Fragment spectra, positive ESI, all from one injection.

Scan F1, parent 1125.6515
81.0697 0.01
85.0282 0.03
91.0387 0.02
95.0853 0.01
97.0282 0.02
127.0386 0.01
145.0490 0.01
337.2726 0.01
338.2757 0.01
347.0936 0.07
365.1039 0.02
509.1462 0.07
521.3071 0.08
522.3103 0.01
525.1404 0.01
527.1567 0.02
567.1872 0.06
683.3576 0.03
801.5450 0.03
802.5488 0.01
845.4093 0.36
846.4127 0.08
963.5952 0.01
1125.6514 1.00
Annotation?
Fragments with one fitting formula: 97.0282 C5H5O2+, 91.0387 C3H7O3+, 85.0282 C4H5O2+. No confident formula. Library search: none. RT 561 s.

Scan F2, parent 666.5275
67.0542 0.40 = C5H7+
69.0698 0.16 = C5H9+
71.0854 0.36 = C5H11+
81.0697 0.57 = C6H9+
83.0853 0.20 = C6H11+
93.0697 0.26 = C7H9+
95.0853 0.51 = C7H11+
97.1010 0.26 = C7H13+
99.0802 0.42 = C6H11O+
105.0696 0.15 = C8H9+
107.0853 0.23 = C8H11+
109.1010 0.28 = C8H13+
119.0853 0.15 = C9H11+
121.1010 0.16 = C9H13+
125.0958 0.30 = C8H13O+
151.1115 0.15 = C10H15O+
161.1321 0.21 = C12H17+
189.1118 0.25 = C9H17O4+
227.1273 1.00 = C12H19O4+
277.2156 0.30 = C18H29O2+
337.2728 0.62 = C21H37O3+
351.2520 0.53 = C21H35O4+
435.3457 0.21 = C27H47O4+
451.1152 0.47
507.3667 0.27 = C30H51O6+ (C9H21NO lost)
515.4084 0.16
595.2450 0.43
613.4805 0.38 = C39H65O5+ (2 H2O + NH3 lost)
Annotation?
Likely formula C39H71NO7 ([M+H]+, ion C39H72NO7+). A better scan would help confirm this. RT 558 s.

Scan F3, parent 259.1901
55.0544 0.08 = C4H7+
57.0701 0.23 = C4H9+
71.0854 0.30 = C5H11+ (C9H16O4 lost)
83.0490 0.08 = C5H7O+ (C9H20O3 lost)
101.0595 0.70 = C5H9O2+ (C9H18O2 lost)
111.0438 0.55 = C6H7O2+ (C8H20O2 lost)
129.0543 0.86 = C6H9O3+ (C8H18O lost)
130.0577 0.03
147.0649 1.00 = C6H11O4+ (C8H16 lost)
148.0683 0.03
What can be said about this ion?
Likely Mono(2-ethylhexyl) adipate, CCCCC(CC)COC(=O)CCCCC(=O)O or a close isomer (C14H26O4, [M+H]+). RT 557 s.
Structure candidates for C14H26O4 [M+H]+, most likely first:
  Mono(2-ethylhexyl) adipate, CCCCC(CC)COC(=O)CCCCC(=O)O, p=0.40
  Diisobutyl adipate, CC(C)COC(=O)CCCCC(=O)OCC(C)C, p=0.04
  not listed, p=0.56

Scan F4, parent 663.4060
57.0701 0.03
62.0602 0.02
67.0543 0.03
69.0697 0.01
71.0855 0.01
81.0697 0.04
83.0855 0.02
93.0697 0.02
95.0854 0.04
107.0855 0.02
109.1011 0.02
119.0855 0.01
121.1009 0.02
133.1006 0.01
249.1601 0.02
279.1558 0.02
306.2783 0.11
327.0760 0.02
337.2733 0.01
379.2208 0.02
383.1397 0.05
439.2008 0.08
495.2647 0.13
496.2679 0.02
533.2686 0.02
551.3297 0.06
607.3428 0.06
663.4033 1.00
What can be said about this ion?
Losses from the precursor: C4H8 to 607.3428. Fragments with one fitting formula: 133.1006 C10H13+, 121.1009 C9H13+, 119.0855 C9H11+, 109.1011 C8H13+, 107.0855 C8H11+, 95.0854 C7H11+, 93.0697 C7H9+, 83.0855 C6H11+, 81.0697 C6H9+, 71.0855 C5H11+, 69.0697 C5H9+, 67.0543 C5H7+, 62.0602 C2H8NO+, 57.0701 C4H9+. No confident formula. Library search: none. RT 559 s.

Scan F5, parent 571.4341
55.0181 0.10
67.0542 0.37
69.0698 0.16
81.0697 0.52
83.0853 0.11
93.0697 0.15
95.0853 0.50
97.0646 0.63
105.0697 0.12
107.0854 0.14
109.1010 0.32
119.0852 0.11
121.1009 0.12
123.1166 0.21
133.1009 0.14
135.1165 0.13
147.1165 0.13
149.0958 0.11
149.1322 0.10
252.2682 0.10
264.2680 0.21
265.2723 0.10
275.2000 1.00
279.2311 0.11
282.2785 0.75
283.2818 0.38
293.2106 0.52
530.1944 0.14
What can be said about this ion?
Fragments with one fitting formula: 149.1322 C11H17+, 149.0958 C10H13O+, 147.1165 C11H15+, 135.1165 C10H15+, 133.1009 C10H13+, 123.1166 C9H15+, 121.1009 C9H13+, 119.0852 C9H11+, 109.1010 C8H13+, 107.0854 C8H11+, 105.0697 C8H9+, 97.0646 C6H9O+, 95.0853 C7H11+, 93.0697 C7H9+, 83.0853 C6H11+, 81.0697 C6H9+, 69.0698 C5H9+, 67.0542 C5H7+, 55.0181 C3H3O+. No confident formula. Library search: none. RT 558 s.

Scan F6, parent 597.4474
67.0543 0.01
81.0697 0.01
95.0853 0.01
170.1534 0.01
184.1692 0.09
185.1726 0.01
198.1851 0.01
301.2128 0.02 = C18H30NaO2+
308.2946 0.01
319.2235 0.30 = C18H32NaO3+
320.2275 0.03
579.4367 0.05 = C36H60NaO4+ (H2O lost)
580.4425 0.01
597.4474 1.00 = C36H62NaO5+ (precursor)
What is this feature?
Ion formula probably C36H62NaO5+. RT 558 s.
Structure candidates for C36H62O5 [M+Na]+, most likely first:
  CCC=CCC=CCC(O)CCCCCCCCC(=O)OC(CC=CCC=CCC)CCCCCCCCC(=O)O, p=0.09
  CCCCCC1OC1CC=CCCCCCCCC(=O)OC(=O)CCCCCCCC=CCC1OC1CCCCC (in silico), p=0.07
  CCC=CCCC(O)CC=CCCCCCCCC(=O)OC(CC=CCCCCCCCC(=O)O)CCC=CCC, p=0.03
  not listed, p=0.81

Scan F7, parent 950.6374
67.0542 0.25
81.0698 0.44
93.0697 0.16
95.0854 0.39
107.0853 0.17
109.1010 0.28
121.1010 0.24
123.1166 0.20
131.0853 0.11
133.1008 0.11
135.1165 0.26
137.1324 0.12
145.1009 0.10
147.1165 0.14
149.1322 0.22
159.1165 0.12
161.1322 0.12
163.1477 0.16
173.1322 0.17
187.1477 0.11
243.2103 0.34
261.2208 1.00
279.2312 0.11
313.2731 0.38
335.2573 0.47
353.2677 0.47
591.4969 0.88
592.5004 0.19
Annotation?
Fragments with one fitting formula: 173.1322 C13H17+, 163.1477 C12H19+, 161.1322 C12H17+, 159.1165 C12H15+, 149.1322 C11H17+, 147.1165 C11H15+, 145.1009 C11H13+, 137.1324 C10H17+, 135.1165 C10H15+, 133.1008 C10H13+, 131.0853 C10H11+, 123.1166 C9H15+, 121.1010 C9H13+, 109.1010 C8H13+, 107.0853 C8H11+, 95.0854 C7H11+, 93.0697 C7H9+, 81.0698 C6H9+, 67.0542 C5H7+. No confident formula. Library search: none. RT 563 s.

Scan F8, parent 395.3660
57.0701 0.19 = C4H9+
67.0542 0.11 = C5H7+
69.0698 0.39 = C5H9+
71.0855 0.17 = C5H11+
81.0697 0.45 = C6H9+
83.0853 0.21 = C6H11+
85.1010 0.12 = C6H13+
93.0697 0.10 = C7H9+
95.0853 0.27 = C7H11+
97.1010 0.15 = C7H13+
105.0697 0.14 = C8H9+
107.0853 0.16 = C8H11+
109.1010 0.19 = C8H13+
111.1167 0.11 = C8H15+
119.0853 0.10 = C9H11+
121.1009 0.10 = C9H13+
123.1165 0.11 = C9H15+
131.0853 0.12 = C10H11+
133.1009 0.29 = C10H13+
135.1166 0.10 = C10H15+
145.1009 0.45 = C11H13+
147.1165 0.30 = C11H15+
159.1165 0.43 = C12H15+
161.1322 0.14 = C12H17+
173.1321 0.17 = C13H17+
199.1478 0.11 = C15H19+ (C14H28 lost)
213.1634 0.12 = C16H21+ (C13H26 lost)
395.3670 1.00 = C29H47+ (precursor)
Best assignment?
Likely formula C29H50O2 ([M+H-2H2O]+, ion C29H47+). RT 559 s.

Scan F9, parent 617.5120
55.0545 0.11 = C4H7+
67.0542 0.28 = C5H7+
69.0698 0.23 = C5H9+
79.0541 0.10 = C6H7+
81.0697 0.46 = C6H9+
83.0854 0.22 = C6H11+
93.0697 0.18 = C7H9+
95.0854 0.48 = C7H11+
97.1010 0.16 = C7H13+
107.0854 0.16 = C8H11+
109.1010 0.26 = C8H13+
119.0853 0.11 = C9H11+
121.1009 0.20 = C9H13+
123.1166 0.14 = C9H15+
133.1009 0.10 = C10H13+
135.1166 0.17 = C10H15+
137.1323 0.09 = C10H17+
147.1165 0.09 = C11H15+
149.1322 0.12 = C11H17+
161.1322 0.09 = C12H17+
163.1477 0.09 = C12H19+
261.2208 0.10 = C18H29O+
337.2723 0.09 = C21H37O3+
339.2501 0.11
339.2898 0.13 = C21H39O3+
525.4651 0.08 = C36H61O2+ (C3H8O3 lost)
599.5016 0.17 = C39H67O4+ (H2O lost)
617.5131 1.00 = C39H69O5+ (precursor)
Which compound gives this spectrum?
Ion formula probably C39H69O5+. RT 561 s.

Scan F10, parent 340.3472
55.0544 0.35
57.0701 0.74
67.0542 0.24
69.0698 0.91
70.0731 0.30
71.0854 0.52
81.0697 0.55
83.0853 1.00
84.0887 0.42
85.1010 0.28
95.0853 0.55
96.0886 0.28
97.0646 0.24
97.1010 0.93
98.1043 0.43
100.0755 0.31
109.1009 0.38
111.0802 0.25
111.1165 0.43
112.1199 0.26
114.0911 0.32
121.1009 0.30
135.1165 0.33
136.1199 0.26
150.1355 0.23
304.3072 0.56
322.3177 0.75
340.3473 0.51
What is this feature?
Fragments with one fitting formula: 135.1165 C10H15+, 121.1009 C9H13+, 114.0911 C6H12NO+, 111.1165 C8H15+, 111.0802 C7H11O+, 109.1009 C8H13+, 100.0755 C5H10NO+, 97.1010 C7H13+, 97.0646 C6H9O+, 95.0853 C7H11+, 85.1010 C6H13+, 83.0853 C6H11+, 81.0697 C6H9+, 71.0854 C5H11+, 69.0698 C5H9+, 67.0542 C5H7+, 57.0701 C4H9+, 55.0544 C4H7+. No confident formula. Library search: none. RT 556 s.

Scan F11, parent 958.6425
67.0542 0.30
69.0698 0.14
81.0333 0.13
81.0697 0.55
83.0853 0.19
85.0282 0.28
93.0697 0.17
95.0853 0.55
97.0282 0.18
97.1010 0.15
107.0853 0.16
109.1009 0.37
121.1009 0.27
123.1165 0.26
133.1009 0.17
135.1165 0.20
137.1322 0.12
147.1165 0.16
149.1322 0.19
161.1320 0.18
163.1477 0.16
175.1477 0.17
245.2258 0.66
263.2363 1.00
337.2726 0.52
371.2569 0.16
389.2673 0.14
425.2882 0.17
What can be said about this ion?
Fragments with one fitting formula: 163.1477 C12H19+, 161.1320 C12H17+, 149.1322 C11H17+, 147.1165 C11H15+, 137.1322 C10H17+, 135.1165 C10H15+, 133.1009 C10H13+, 123.1165 C9H15+, 121.1009 C9H13+, 109.1009 C8H13+, 107.0853 C8H11+, 97.1010 C7H13+, 97.0282 C5H5O2+, 95.0853 C7H11+, 93.0697 C7H9+, 85.0282 C4H5O2+, 83.0853 C6H11+, 81.0697 C6H9+, 81.0333 C5H5O+, 69.0698 C5H9+, 67.0542 C5H7+. No confident formula. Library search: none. RT 557 s.

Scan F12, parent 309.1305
55.0545 0.03 = C4H7+
57.0701 0.03 = C4H9+
59.0493 0.02 = C3H7O+
67.0543 0.03 = C5H7+
69.0698 0.06 = C5H9+
81.0698 0.06 = C6H9+
83.0854 0.06 = C6H11+
93.0697 0.03 = C7H9+
95.0854 0.07 = C7H11+
97.1011 0.05 = C7H13+
98.0599 0.03
99.0803 0.02 = C6H11O+
107.0854 0.02 = C8H11+
109.1010 0.05 = C8H13+
111.1167 0.02 = C8H15+ (C6H7NaO6 lost)
119.0852 0.02 = C9H11+ (C5H11NaO6 lost)
121.1012 0.03 = C9H13+ (C5H9NaO6 lost)
123.1168 0.02 = C9H15+ (C5H7NaO6 lost)
133.1008 0.02 = C10H13+ (C4H9NaO6 lost)
135.1169 0.02 = C10H15+ (C4H7NaO6 lost)
147.1169 0.03 = C11H15+ (C3H7NaO6 lost)
149.1323 0.02 = C11H17+ (C3H5NaO6 lost)
161.1320 0.02 = C12H17+ (C2H5NaO6 lost)
175.1476 0.02
245.2260 0.06
263.2365 0.05
291.1958 0.03
309.1302 1.00 = C14H22NaO6+ (precursor)
Which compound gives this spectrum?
Likely formula C14H22O6 ([M+Na]+, ion C14H22NaO6+). RT 563 s.

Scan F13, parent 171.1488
55.0544 0.04 = C4H7+ (C5H12N2O lost)
69.0700 0.02
72.0443 0.37 = C3H6NO+ (C6H13N lost)
72.0806 0.01
83.0853 0.10 = C6H11+ (C3H8N2O lost)
84.0442 0.03 = C4H6NO+ (C5H13N lost)
89.0708 0.69 = C3H9N2O+ (C6H10 lost)
90.0741 0.02
92.0493 0.02
97.1011 0.01
100.1119 0.07 = C6H14N+ (C3H5NO lost)
102.0184 0.01
109.1010 0.02
130.0498 0.04
153.0904 0.03
171.1488 1.00 = C9H19N2O+ (precursor)
Best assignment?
[M+H]+ of C9H18N2O; best candidate, uncertain: 3-Cyclohexyl-1,1-dimethylurea, CN(C)C(=O)NC1CCCCC1. RT 560 s.
Structure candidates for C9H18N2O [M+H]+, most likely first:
  3-Cyclohexyl-1,1-dimethylurea, CN(C)C(=O)NC1CCCCC1, p=0.64
  not listed, p=0.36

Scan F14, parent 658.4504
81.0698 0.13 = C6H9+
187.0749 0.31 = C12H11O2+
189.0907 0.24 = C12H13O2+
207.1011 0.15 = C12H15O3+
215.0698 0.36 = C13H11O3+
217.0856 0.36 = C13H13O3+
219.0646 0.86 = C12H11O4+
233.0803 0.85 = C13H13O4+
235.0960 0.44 = C13H15O4+
243.0646 0.30 = C14H11O4+
245.0803 0.26 = C14H13O4+
261.0752 0.74 = C14H13O5+
263.0909 1.00 = C14H15O5+
275.1272 0.38 = C16H19O4+
279.0857 0.76 = C14H15O6+
289.0704 0.19 = C15H13O6+
289.1426 0.35 = C17H21O4+
297.0961 0.20 = C14H17O7+
307.0805 0.77 = C15H15O7+
317.1376 0.69 = C18H21O5+
325.0910 0.91 = C15H17O8+
335.1480 0.49 = C18H23O6+
379.2448 0.38
380.2487 0.11
381.1534 0.79
391.2106 0.32
437.2160 0.61
567.3507 0.15
Annotation?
Ion formula probably C35H64NO10+. RT 558 s.

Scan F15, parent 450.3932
57.0700 0.02
62.0601 0.33 = C2H8NO+
67.0543 0.02
69.0698 0.04 = C5H9+
81.0697 0.04 = C6H9+
83.0853 0.03
95.0854 0.03
98.0597 0.02
109.1010 0.03
170.1535 0.20 = C10H20NO+
188.1640 0.06 = C10H22NO2+
306.2784 1.00 = C20H36NO+ (C8H16O2 lost)
307.2830 0.12
324.2887 0.20 = C20H38NO2+ (C8H14O lost)
Best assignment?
Likely formula C28H51NO3 ([M+H]+, ion C28H52NO3+). RT 560 s.
Structure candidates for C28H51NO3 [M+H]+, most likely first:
  CCCCCC=CCC=CCCCCCCCC(=O)NCCOC(=O)CCCCCCC (in silico), p=0.15
  not listed, p=0.85

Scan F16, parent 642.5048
57.0701 0.02 = C4H9+
67.0541 0.02 = C5H7+
69.0699 0.01 = C5H9+
71.0854 0.02 = C5H11+
81.0697 0.02 = C6H9+
95.0853 0.02 = C7H11+
109.1012 0.02 = C8H13+
198.1121 0.05 = C10H16NO3+
215.0695 0.02 = C13H11O3+
233.0802 0.01 = C13H13O4+
235.1322 0.04 = C14H19O3+
263.1266 0.03 = C15H19O4+
281.1373 0.09 = C15H21O5+
287.1635 0.02 = C18H23O3+
289.1432 0.01 = C17H21O4+
306.2783 0.02 = C20H36NO+
308.2940 0.16 = C20H38NO+
309.2975 0.05
313.2727 0.02 = C19H37O3+
317.1381 0.01
335.2216 0.02 = C20H31O4+
336.2232 0.02
337.2340 0.25 = C18H34NaO4+
338.2375 0.02
362.2656 0.17 = C20H37NNaO3+
363.2691 0.02
477.3166 0.01
642.5051 1.00 = C38H69NNaO5+ (precursor)
What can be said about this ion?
Ion formula probably C38H69NNaO5+. This ion alone may not settle the call. RT 559 s.

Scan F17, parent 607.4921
67.0542 0.60 = C5H7+
69.0699 0.14 = C5H9+
81.0698 0.92 = C6H9+
83.0854 0.15 = C6H11+
93.0697 0.10 = C7H9+
95.0854 0.90 = C7H11+
97.1010 0.09 = C7H13+
107.0853 0.11 = C8H11+
109.1010 0.56 = C8H13+
113.0959 0.09 = C7H13O+
114.0548 0.10
121.1009 0.12 = C9H13+
123.1166 0.42 = C9H15+
133.1009 0.09 = C10H13+
135.1166 0.10 = C10H15+
137.1323 0.20 = C10H17+
147.1165 0.09 = C11H15+
149.1322 0.08 = C11H17+
151.1478 0.08 = C11H19+
173.1323 0.09 = C13H17+
194.1173 0.18
209.1532 0.07 = C13H21O2+
261.2208 0.10 = C18H29O+
279.2313 1.00 = C18H31O2+
280.2347 0.10
311.2578 0.15 = C19H35O3+
453.3060 0.13
481.3012 0.13
Which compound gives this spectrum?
Ion formula probably C37H67O6+. RT 567 s.

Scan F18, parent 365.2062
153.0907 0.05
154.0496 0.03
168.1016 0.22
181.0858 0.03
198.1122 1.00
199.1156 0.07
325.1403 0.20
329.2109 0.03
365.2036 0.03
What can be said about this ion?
Formula candidates: C19H29N2O5+, score 0.25. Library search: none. RT 562 s.

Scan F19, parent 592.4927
62.0602 0.10
67.0542 0.62 = C5H7+
69.0698 0.18 = C5H9+
81.0697 1.00 = C6H9+
83.0854 0.13 = C6H11+
93.0697 0.14 = C7H9+
95.0853 0.95 = C7H11+
97.1011 0.11 = C7H13+
107.0853 0.11 = C8H11+
109.1010 0.64 = C8H13+
119.0853 0.09 = C9H11+
121.1009 0.17 = C9H13+
123.1166 0.52 = C9H15+
133.1011 0.09 = C10H13+
135.1166 0.13 = C10H15+
137.1322 0.21 = C10H17+
147.1166 0.11 = C11H15+
149.0955 0.10 = C10H13O+
149.1321 0.09 = C11H17+
161.1321 0.09 = C12H17+
173.1320 0.10 = C13H17+
187.1479 0.08 = C14H19+
243.2099 0.10 = C18H27+
261.2206 0.12 = C18H29O+
279.2311 0.78 = C18H31O2+
308.2940 0.15 = C20H38NO+
309.2993 0.15
315.1924 0.52
Annotation?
Likely formula C36H62O5 ([M+NH4]+, ion C36H66NO5+). RT 557 s.

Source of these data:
Sample origin: Alternaria
Acquired on: Q Exactive
Extract: ethyl acetate
Material: fungal culture extract
Method: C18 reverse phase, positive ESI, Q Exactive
Time: 3 weeks
Dataset: Chemical and Genetic Fungal Diversity
Keywords: LCMS, ALTERNARIA
